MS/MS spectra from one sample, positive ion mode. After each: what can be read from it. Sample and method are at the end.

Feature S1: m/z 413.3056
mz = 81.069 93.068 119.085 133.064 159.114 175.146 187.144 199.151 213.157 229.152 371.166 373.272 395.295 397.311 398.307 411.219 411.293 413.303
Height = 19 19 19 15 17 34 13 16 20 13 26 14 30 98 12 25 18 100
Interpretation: Ion formula C27H41O3+; adduct and structure open. This scan alone may not settle the call. Elutes at 5.6 min.

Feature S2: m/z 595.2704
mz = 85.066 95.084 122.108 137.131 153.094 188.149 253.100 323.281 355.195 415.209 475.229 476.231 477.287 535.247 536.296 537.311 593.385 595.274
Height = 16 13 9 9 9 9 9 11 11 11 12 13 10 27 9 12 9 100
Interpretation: Best ion formula, uncertain: C28H44NaO12+. This scan alone may not settle the call. Estimated probability 0.83. Elutes at 5.6 min.
Peak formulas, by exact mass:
85.066 C5H9O+
95.084 C7H11+
355.195 C15H31O9+
415.209 C22H32NaO6+
535.247 C26H40NaO10+ loss of C2H4O2
595.274 C28H44NaO12+ precursor

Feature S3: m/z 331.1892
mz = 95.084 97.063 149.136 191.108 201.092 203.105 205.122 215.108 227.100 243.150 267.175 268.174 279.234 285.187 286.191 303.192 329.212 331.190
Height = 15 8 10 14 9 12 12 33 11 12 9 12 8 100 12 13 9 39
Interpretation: C20H27O4+; most likely C20H26O4 as [M+H]+. No structure assigned. Elutes at 5.6 min.

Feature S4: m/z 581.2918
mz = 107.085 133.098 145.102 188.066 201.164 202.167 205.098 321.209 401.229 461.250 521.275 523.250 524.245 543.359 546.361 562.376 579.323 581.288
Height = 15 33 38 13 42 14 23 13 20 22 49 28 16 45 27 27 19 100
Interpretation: Best ion formula, uncertain: C30H45O11+. This scan alone may not settle the call. Elutes at 5.6 min.

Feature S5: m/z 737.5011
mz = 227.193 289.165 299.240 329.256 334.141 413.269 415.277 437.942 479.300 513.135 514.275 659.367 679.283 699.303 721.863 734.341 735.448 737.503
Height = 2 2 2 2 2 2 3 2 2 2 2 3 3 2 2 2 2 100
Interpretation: Best ion formula, uncertain: C36H74NaO13+. Another ion of the same compound would help confirm this. Elutes at 5.6 min.

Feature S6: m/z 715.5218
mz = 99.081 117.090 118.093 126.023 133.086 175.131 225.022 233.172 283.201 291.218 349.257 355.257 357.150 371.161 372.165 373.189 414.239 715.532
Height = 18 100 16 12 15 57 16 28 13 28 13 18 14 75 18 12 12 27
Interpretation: Tentatively PPG (12), CC(O)COC(C)COC(C)COC(C)COC(C)COC(C)COC(C)COC(C)COC(C)COC(C)COC(C)COC(C)CO (C36H74O13, [M+H]+). This scan alone may not settle the call. Estimated probability 0.60. Elutes at 5.6 min.
Candidates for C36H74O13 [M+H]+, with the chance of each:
PPG (12), CC(O)COC(C)COC(C)COC(C)COC(C)COC(C)COC(C)COC(C)COC(C)COC(C)COC(C)COC(C)CO, p=0.60
none of these, p=0.40
Peak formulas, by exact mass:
99.081 C6H11O+
117.090 C6H13O2+
133.086 C6H13O3+
175.131 C9H19O3+
225.022 C6H9O9+
233.172 C12H25O4+
283.201 C20H27O+
291.218 C15H31O5+
349.257 C18H37O6+
355.257 C24H35O2+

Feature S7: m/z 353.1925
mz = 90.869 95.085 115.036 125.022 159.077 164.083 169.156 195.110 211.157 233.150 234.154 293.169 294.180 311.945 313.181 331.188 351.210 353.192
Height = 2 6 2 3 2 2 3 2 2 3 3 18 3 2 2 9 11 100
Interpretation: Ion formula C17H30NaO6+; adduct and structure open. This scan alone may not settle the call. Estimated probability 0.92. Elutes at 5.6 min.
Peak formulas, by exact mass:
95.085 C7H11+
115.036 C3H8NaO3+
125.022 C6H5O3+
159.077 C9H12NaO+
169.156 C11H21O+
293.169 C15H26NaO4+ loss of C2H4O2
353.192 C17H30NaO6+ precursor

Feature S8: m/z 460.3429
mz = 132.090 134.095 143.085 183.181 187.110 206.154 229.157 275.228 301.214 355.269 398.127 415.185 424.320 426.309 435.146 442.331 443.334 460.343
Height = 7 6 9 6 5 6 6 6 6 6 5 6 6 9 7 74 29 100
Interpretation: Best ion formula, uncertain: C28H46NO4+. Estimated probability 0.73. Elutes at 5.7 min.
Peak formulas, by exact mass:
134.095 C9H12N+
143.085 C11H11+
187.110 C13H15O+
206.154 C13H20NO+
229.157 C16H21O+
301.214 C20H29O2+
424.320 C28H42NO2+ loss of 2 H2O
442.331 C28H44NO3+ loss of H2O
460.343 C28H46NO4+ precursor

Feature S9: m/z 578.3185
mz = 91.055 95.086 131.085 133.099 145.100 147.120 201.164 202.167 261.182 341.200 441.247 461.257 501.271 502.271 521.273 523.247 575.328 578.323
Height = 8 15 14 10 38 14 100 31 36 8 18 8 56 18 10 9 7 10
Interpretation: Best ion formula, uncertain: C27H48NO12+. Estimated probability 0.67. Elutes at 5.7 min.
Peak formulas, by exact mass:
91.055 C7H7+
95.086 C7H11+
131.085 C10H11+
133.099 C10H13+
145.100 C11H13+
201.164 C15H21+
261.182 C17H25O2+
441.247 C23H37O8+
461.257 C19H41O12+
501.271 C25H41O10+ loss of C2H7NO2

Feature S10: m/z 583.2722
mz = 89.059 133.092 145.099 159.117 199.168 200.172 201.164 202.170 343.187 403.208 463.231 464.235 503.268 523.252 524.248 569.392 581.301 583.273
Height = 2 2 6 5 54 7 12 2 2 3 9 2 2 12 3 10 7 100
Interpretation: Best ion formula, uncertain: C27H44NaO12+. Estimated probability 0.58. Elutes at 5.7 min.
Peak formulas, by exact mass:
159.117 C12H15+
199.168 C12H23O2+
201.164 C15H21+
403.208 C21H32NaO6+
583.273 C27H44NaO12+ precursor

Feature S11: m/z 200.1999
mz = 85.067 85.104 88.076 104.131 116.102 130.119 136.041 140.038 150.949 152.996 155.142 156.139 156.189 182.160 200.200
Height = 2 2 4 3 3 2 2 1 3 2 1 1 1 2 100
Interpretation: C12H26NO+; most likely C12H25NO as [M+H]+. No structure assigned. Elutes at 5.7 min.

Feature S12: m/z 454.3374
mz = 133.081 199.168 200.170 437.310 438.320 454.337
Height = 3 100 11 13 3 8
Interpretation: [M+NH4]+ of C22H44O8, probably CCCCCCCCCC(=O)OCCOCCOCCOCCOCCOCCO. Class: Fatty Acyls. Estimated probability 0.77. Elutes at 5.7 min.
Candidates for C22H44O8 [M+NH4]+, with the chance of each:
CCCCCCCCCC(=O)OCCOCCOCCOCCOCCOCCO, p=0.77
none of these, p=0.23
Peak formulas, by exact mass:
199.168 C12H23O2+
437.310 C22H45O8+ loss of NH3
454.337 C22H48NO8+ precursor

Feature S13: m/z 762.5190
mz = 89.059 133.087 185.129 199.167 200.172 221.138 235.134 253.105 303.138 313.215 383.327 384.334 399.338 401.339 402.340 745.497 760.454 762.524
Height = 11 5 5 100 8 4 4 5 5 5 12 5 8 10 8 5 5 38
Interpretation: Tentatively CCCCCCCCCC(=O)OCCOCCOCCOCCOCCOCCOCCOCCOCCOCCOCCOCCOCCO (C36H72O15, [M+NH4]+). Class: Fatty Acyls. This scan alone may not settle the call. Estimated probability 0.68. Elutes at 5.7 min.
Candidates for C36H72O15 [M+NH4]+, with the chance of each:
CCCCCCCCCC(=O)OCCOCCOCCOCCOCCOCCOCCOCCOCCOCCOCCOCCOCCO, p=0.68
none of these, p=0.32
Peak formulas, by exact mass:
89.059 C4H9O2+
133.087 C6H13O3+
185.129 C14H17+
199.167 C12H23O2+
221.138 C10H21O5+
253.105 C13H17O5+
303.138 C21H19O2+
313.215 C21H29O2+
383.327 C27H43O+
401.339 C27H45O2+
745.497 C36H73O15+ loss of NH3
762.524 C36H76NO15+ precursor

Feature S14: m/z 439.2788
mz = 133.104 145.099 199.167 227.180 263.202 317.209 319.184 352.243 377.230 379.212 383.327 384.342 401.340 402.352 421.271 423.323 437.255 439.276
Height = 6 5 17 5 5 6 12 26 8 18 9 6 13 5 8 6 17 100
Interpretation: C21H40N2NaO6+; most likely C21H40N2O6 as [M+Na]+. No structure assigned. Another ion of the same compound would help confirm this. Estimated probability 0.81. Elutes at 5.7 min.
Peak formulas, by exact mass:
199.167 C12H23O2+
227.180 C17H23+
263.202 C17H27O2+
377.230 C20H34NaO5+ loss of CH6N2O
439.276 C21H40N2NaO6+ precursor

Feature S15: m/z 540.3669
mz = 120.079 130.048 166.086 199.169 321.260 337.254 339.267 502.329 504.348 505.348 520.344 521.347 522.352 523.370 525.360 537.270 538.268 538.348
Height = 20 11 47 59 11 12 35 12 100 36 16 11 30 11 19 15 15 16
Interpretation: [M+H]+ of C33H49NO5; probably Phe-DCA, CC(CCC(=O)NC(Cc1ccccc1)C(=O)O)C1CCC2C3CCC4CC(O)CCC4(C)C3CC(O)C12C or a near isomer. Class: Steroids and steroid derivatives. Estimated probability 0.79. Elutes at 5.7 min.
Candidates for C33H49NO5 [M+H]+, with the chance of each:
Phe-DCA, CC(CCC(=O)NC(Cc1ccccc1)C(=O)O)C1CCC2C3CCC4CC(O)CCC4(C)C3CC(O)C12C, p=0.09
Phenylalanine conjugated chenodeoxycholic acid, CC(CCC(=O)NC(Cc1ccccc1)C(=O)O)C1CCC2C3C(O)CC4CC(O)CCC4(C)C3CCC12C, p=0.07
none of these, p=0.84
Peak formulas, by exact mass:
120.079 C8H10N+
130.048 C5H8NO3+
166.086 C9H12NO2+
199.169 C12H23O2+
321.260 C17H37O5+
337.254 C24H33O+
339.267 C24H35O+
504.348 C33H46NO3+ loss of 2 H2O
522.352 C33H48NO4+ loss of H2O

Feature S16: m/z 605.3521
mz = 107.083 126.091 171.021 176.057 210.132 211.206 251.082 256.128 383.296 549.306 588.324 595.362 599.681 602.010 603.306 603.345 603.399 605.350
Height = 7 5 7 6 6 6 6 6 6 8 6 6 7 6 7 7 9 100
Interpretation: Best ion formula, uncertain: C28H54NaO12+. This scan alone may not settle the call. Elutes at 5.7 min.

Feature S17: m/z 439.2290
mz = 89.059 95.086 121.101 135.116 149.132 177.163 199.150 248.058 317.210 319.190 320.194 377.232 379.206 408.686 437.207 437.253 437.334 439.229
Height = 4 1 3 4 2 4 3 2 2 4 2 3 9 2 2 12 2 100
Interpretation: Best ion formula, uncertain: C21H36NaO8+. This scan alone may not settle the call. Estimated probability 0.81. Elutes at 5.8 min.
Peak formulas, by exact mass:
89.059 C4H9O2+
95.086 C7H11+
121.101 C9H13+
135.116 C10H15+
149.132 C11H17+
177.163 C13H21+
377.232 C20H34NaO5+ loss of CH2O3
379.206 C19H32NaO6+ loss of C2H4O2
439.229 C21H36NaO8+ precursor

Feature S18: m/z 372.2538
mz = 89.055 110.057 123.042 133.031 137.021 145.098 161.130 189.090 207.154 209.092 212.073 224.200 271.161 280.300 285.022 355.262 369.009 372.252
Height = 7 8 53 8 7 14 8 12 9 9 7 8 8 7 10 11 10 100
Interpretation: Best ion formula, uncertain: C23H34NO3+. This scan alone may not settle the call. Elutes at 5.8 min.

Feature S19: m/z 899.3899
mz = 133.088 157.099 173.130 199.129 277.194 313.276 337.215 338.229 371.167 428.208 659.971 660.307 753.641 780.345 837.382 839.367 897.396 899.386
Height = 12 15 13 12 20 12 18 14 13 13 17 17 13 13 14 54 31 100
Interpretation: Best ion formula, uncertain: C41H64NaO20+. This scan alone may not settle the call. Estimated probability 0.81. Elutes at 5.8 min.
Peak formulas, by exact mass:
199.129 C9H20NaO3+
837.382 C40H62NaO17+ loss of CH2O3
899.386 C41H64NaO20+ precursor

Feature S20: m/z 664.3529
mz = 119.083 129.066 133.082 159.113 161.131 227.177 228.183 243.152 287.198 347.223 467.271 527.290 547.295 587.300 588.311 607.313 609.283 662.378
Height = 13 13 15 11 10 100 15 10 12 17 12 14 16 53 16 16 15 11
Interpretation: Best ion formula, uncertain: C31H54NO14+. Another ion of the same compound would help confirm this. Estimated probability 0.75. Elutes at 5.8 min.
Peak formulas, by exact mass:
119.083 C9H11+
161.131 C12H17+
227.177 C17H23+
287.198 C19H27O2+
547.295 C23H47O14+
587.300 C29H47O12+ loss of C2H7NO2

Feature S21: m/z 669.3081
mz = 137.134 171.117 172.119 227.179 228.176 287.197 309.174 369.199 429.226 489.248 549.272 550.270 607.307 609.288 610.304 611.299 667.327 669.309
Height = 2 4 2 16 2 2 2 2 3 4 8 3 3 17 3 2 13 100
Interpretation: Best ion formula, uncertain: C31H50NaO14+. Estimated probability 0.71. Elutes at 5.8 min.
Peak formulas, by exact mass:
171.117 C13H15+
227.179 C17H23+
369.199 C21H30NaO4+
549.272 C29H41O10+
607.307 C30H48NaO11+ loss of CH2O3
669.309 C31H50NaO14+ precursor

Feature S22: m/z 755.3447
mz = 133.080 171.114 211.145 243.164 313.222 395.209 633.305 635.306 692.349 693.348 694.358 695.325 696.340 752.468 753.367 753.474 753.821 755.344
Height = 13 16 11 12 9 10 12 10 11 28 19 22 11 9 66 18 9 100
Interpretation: Best ion formula, uncertain: C35H56NaO16+. Another ion of the same compound would help confirm this. Elutes at 5.8 min.

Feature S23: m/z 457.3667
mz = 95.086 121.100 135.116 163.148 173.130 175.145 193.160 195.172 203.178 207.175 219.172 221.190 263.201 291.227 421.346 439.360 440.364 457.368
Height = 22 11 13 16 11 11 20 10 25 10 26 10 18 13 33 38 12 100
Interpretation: Ion formula C30H49O3+; adduct and structure open. Estimated probability 0.97. Elutes at 5.9 min.
Candidates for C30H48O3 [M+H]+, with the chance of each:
CC1(C)CCC23CCC4(C)C(CCC5C6(C)CC(=O)C(O)C(C)(C)C6CCC54C)C2C1OC3, p=0.06
saikogenin E, CC1(C)CCC23COC4(C=CC5C6(C)CCC(O)C(C)(C)C6CCC5(C)C4(C)CC2O)C3C1, p=0.04
Glycyrrhetol, CC1(CO)CCC2(C)CCC3(C)C(=CC(=O)C4C5(C)CCC(O)C(C)(C)C5CCC43C)C2C1, p=0.04
none of these, p=0.86
Peak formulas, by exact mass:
95.086 C7H11+
121.100 C9H13+
135.116 C10H15+
163.148 C12H19+
173.130 C13H17+
175.145 C13H19+
193.160 C13H21O+
195.172 C13H23O+
203.178 C15H23+
207.175 C14H23O+
219.172 C15H23O+
221.190 C15H25O+
263.201 C17H27O2+
291.227 C19H31O2+
421.346 C30H45O+ loss of 2 H2O
457.368 C30H49O3+ precursor

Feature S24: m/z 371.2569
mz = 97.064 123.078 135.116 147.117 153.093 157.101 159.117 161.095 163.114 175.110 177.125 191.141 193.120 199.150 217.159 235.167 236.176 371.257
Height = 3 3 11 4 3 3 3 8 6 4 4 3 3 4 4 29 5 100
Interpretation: [M+H]+ of C24H34O3, probably CC(CCC(=O)O)C1CCC2C3=CC=C4CC(=O)CCC4(C)C3CCC21C. Class: Steroids and steroid derivatives. Estimated probability 0.78. Elutes at 5.9 min.
Candidates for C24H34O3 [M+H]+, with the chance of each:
CC(CCC(=O)O)C1CCC2C3=CC=C4CC(=O)CCC4(C)C3CCC21C, p=0.78
CC(CC(=O)O)C1CCC2C3C=CC4=CC(=O)CC(C)C4(C)C3CCC12C, p=0.03
none of these, p=0.19
Peak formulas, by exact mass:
97.064 C6H9O+
123.078 C8H11O+
135.116 C10H15+
147.117 C11H15+
157.101 C12H13+
159.117 C12H15+
161.095 C11H13O+
175.110 C12H15O+
177.125 C12H17O+
191.141 C13H19O+
193.120 C12H17O2+
217.159 C15H21O+
235.167 C15H23O2+
371.257 C24H35O3+ precursor

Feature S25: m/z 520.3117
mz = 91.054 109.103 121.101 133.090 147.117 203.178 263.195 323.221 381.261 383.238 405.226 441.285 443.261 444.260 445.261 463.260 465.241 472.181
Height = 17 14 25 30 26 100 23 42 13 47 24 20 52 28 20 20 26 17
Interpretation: Best ion formula, uncertain: C25H46NO10+. This scan alone may not settle the call. Estimated probability 0.81. Elutes at 5.9 min.
Peak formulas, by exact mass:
91.054 C7H7+
121.101 C9H13+
147.117 C11H15+
203.178 C15H23+
323.221 C19H31O4+
381.261 C22H37O5+
383.238 C21H35O6+
405.226 C23H33O6+
441.285 C24H41O7+ loss of CH5NO3
443.261 C23H39O8+ loss of C2H7NO2
444.260 C22H38NO8+ loss of C3H8O2

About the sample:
Organism or sample type: Homo sapiens
Instrument: maXis
Study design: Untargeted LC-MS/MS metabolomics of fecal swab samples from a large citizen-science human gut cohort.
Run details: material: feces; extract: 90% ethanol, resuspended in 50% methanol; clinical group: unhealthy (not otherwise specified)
Project: AmericanGut3K dataset
Keywords: Fecal
Repository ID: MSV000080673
